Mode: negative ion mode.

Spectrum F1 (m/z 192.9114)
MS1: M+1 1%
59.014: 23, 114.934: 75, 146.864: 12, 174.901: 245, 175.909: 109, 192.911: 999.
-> Likely inorganic or metal-containing ion. Estimated probability 0.80. tR 8.2 min. CE 40.

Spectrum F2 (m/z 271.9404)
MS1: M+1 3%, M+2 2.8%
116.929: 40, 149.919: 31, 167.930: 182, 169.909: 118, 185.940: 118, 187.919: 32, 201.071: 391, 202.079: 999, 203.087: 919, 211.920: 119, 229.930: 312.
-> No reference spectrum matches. Formula: undetermined. Neutral losses: C2H2O to 229.930, C2H4O2 to 211.920, C3H2O3 to 185.940. tR 8.2 min. CE 40.

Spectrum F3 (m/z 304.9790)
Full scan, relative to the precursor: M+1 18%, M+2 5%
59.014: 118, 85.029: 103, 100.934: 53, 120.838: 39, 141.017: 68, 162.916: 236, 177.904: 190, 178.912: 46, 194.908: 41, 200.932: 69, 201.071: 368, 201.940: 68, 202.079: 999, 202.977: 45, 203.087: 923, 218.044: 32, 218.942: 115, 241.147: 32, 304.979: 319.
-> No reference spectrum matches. Formula: undetermined. tR 8.3 min. CE 40.

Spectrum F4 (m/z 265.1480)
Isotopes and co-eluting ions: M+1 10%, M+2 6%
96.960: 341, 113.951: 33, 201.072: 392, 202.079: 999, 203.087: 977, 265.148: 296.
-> The ion is C12H25O4S-. Much of the strong signal is not assigned to this ion. tR 8.3 min. CE 40.

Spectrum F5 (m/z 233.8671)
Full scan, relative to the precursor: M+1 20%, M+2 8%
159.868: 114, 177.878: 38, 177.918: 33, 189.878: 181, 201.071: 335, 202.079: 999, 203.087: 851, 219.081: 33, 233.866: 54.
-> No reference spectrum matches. Formula: undetermined. Neutral losses: CO2 to 189.878, C2H2O3 to 159.868. tR 8.3 min. CE 40.

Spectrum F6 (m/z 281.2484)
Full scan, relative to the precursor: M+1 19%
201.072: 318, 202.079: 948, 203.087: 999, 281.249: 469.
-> The ion is C18H33O2-. Much of the strong signal is not assigned to this ion. tR 8.3 min. CE 40.

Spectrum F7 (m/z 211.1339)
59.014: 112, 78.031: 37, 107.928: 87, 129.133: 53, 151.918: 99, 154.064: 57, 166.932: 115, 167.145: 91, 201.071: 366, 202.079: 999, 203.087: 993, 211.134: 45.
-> Ion C12H19O3-, likely [M-H]- of C12H20O3; structure open. Much of the strong signal is not assigned to this ion. The spectrum may be mixed. tR 8.3 min. CE 40.

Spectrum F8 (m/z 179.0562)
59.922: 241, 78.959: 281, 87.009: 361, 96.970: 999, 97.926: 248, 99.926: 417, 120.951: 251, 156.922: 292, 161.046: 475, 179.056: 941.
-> The ion is C6H11O6-. The spectrum may be mixed. tR 8.3 min. CE 30.

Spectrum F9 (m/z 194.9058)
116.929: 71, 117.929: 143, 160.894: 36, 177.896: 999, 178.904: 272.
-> Likely inorganic or metal-containing ion. Estimated probability 0.80. tR 8.3 min. CE 40.

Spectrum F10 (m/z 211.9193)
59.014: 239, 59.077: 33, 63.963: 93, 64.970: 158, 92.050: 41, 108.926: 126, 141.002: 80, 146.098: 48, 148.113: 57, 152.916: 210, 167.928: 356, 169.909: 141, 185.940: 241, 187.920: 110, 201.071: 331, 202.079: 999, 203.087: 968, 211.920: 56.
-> Likely inorganic or metal-containing ion. Estimated probability 0.80. The spectrum may be mixed. tR 8.3 min. CE 40.

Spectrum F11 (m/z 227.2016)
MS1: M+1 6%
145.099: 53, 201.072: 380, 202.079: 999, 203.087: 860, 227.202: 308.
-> The ion is C14H27O2-. Much of the strong signal is not assigned to this ion. tR 8.3 min. CE 40.

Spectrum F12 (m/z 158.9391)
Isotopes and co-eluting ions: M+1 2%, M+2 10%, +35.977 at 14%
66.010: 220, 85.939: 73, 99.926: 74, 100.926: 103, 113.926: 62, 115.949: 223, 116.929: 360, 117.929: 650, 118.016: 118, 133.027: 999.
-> Likely inorganic or metal-containing ion. Estimated probability 0.80. tR 8.3 min. CE 40.

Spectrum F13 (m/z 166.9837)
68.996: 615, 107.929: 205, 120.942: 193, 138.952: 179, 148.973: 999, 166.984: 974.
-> Likely inorganic or metal-containing ion. Estimated probability 0.65. The spectrum may be mixed. tR 8.3 min. CE 40.

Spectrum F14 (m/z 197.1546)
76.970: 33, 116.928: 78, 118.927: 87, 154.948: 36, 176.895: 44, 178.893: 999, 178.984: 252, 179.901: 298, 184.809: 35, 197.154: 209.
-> Ion formula probably C12H21O2-. The spectrum may be mixed. tR 8.3 min. CE 40.

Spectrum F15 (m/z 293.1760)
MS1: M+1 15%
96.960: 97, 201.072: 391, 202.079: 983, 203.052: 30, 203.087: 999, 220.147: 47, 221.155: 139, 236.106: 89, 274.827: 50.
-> Ion formula probably C17H25O4-. Much of the strong signal is not assigned to this ion. tR 8.3 min. CE 40.

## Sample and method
Instrument: Thermo Orbitrap Exploris 120
Preparation in this study: Cells extracted with cold 80% methanol, sonicated, dried under nitrogen and reconstituted. HILIC ( Atlantis Premier BEH Z-HILIC) on Orbitrap Exploris 120, negative ESI, m/z 70-1050, MS2 HCD.
Sample metadata: run type: pooled QC; material: Colon; chromatography: HILIC; Atlantis Premier BEH Z-HILIC Column (2.1 × 100 mm, 1.7 μm)
Dataset: Metabolic Flux Analysis of Glycolysis and the Pentose Phosphate Pathway Using U-¹³C-Glucose Stable Isotope Tracing in WT type and TIGAR-knockout HIEC-6 cells
